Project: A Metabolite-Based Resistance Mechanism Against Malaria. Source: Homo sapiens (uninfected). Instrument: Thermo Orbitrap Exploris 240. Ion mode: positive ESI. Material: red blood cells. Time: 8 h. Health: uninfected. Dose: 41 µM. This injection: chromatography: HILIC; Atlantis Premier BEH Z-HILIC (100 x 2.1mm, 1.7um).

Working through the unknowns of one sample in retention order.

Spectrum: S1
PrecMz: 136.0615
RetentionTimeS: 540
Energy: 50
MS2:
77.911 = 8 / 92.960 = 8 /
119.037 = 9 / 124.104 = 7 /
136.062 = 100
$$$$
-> Ion formula probably C5H6N5+. The spectrum may be mixed.

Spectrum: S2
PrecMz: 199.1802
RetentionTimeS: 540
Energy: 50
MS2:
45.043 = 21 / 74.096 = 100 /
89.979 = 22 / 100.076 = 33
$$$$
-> Likely formula C11H22N2O ([M+H]+, ion C11H23N2O+). Class: Organic carbonic acids and derivatives.
Peak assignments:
  74.096 = C4H12N+
  100.076 = C5H10NO+
Chance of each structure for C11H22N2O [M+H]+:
  3-cyclohexyl-1,1-diethylurea, CCN(CC)C(=O)NC1CCCCC1 37%
  none of these 63%

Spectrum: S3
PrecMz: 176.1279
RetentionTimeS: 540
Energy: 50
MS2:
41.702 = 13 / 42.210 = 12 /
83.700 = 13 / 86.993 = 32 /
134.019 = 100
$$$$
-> Ion formula probably C8H18NO3+. A better scan would help confirm this. Some main peaks are unassigned, so the spectrum may be mixed. The spectrum may be mixed.
